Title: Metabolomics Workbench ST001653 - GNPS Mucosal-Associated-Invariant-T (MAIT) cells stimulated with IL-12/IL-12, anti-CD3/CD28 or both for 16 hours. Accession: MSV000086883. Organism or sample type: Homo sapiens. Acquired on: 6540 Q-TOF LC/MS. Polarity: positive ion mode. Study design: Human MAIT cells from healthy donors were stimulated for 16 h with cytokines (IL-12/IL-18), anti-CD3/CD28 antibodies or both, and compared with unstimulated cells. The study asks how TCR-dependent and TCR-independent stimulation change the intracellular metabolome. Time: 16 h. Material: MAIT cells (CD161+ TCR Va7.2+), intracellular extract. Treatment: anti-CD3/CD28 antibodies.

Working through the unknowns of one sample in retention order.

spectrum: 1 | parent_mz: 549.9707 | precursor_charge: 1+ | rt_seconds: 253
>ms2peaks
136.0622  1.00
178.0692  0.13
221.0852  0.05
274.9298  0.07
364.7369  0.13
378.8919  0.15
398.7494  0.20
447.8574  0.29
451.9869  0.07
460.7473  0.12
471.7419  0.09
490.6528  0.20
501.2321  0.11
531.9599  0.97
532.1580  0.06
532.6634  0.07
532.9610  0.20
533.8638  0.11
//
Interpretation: Likely inorganic or metal-containing ion.

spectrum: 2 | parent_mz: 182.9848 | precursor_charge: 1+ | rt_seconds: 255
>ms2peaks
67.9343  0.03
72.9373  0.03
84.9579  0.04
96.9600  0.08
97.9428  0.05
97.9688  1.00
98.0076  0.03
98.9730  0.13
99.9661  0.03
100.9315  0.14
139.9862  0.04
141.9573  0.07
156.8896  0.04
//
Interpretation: Likely inorganic or metal-containing ion.

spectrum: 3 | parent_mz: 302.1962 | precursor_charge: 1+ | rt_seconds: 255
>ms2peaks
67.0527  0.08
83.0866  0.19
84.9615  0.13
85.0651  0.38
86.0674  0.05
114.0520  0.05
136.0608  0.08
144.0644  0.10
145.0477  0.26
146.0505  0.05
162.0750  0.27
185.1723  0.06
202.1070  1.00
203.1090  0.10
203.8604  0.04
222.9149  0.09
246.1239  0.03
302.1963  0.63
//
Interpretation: Tentative composition C15H28NO5+. A better scan would help confirm this.
Peak assignments: 85.0651 = C5H9O+; 136.0608 = C4H10NO4+ loss of C11H18O; 202.1070 = C9H16NO4+ loss of C6H12O; 302.1963 = C15H28NO5+ (precursor)
Candidates for C15H27NO5 [M+H]+, with the chance of each: 0.12 CC1(C)CC(O)CC(C)(C)N1CCOC(=O)CCC(=O)O; 0.04 CC1(C)CC(O)CC(C)(C)N1CCOC(=O)CCOC=O; 0.84 something else

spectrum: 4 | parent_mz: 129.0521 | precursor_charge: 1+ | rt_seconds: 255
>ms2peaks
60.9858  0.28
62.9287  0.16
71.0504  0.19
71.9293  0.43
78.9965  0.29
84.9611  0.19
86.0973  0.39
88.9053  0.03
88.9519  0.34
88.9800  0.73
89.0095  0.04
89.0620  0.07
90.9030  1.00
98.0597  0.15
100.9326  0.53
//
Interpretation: Likely inorganic or metal-containing ion. A better scan would help confirm this.

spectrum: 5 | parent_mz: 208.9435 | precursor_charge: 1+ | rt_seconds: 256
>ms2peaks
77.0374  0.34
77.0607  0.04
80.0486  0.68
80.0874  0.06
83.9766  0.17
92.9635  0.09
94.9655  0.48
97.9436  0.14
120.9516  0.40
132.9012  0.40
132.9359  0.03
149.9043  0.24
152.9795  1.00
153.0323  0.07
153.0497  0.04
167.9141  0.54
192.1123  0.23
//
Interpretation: Likely inorganic or metal-containing ion.

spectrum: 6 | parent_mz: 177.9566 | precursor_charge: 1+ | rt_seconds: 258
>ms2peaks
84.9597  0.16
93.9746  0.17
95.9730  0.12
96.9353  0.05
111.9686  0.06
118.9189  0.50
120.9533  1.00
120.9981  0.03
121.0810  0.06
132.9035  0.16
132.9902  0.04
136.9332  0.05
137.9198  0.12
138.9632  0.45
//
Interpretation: Likely inorganic or metal-containing ion.

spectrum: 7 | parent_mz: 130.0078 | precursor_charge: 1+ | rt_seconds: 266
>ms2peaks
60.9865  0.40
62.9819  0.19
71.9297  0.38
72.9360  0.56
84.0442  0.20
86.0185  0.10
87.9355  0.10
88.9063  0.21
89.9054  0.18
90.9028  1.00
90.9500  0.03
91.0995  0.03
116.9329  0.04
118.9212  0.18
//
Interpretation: Likely inorganic or metal-containing ion.

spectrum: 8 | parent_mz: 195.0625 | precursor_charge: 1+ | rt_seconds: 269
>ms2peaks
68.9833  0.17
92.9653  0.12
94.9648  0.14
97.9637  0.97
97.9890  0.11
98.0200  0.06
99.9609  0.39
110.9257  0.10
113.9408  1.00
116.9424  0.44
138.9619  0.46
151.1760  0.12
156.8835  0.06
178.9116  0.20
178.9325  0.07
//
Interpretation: Tentative composition C6H7N6O2+. Some main peaks are unassigned, so the spectrum may be mixed.
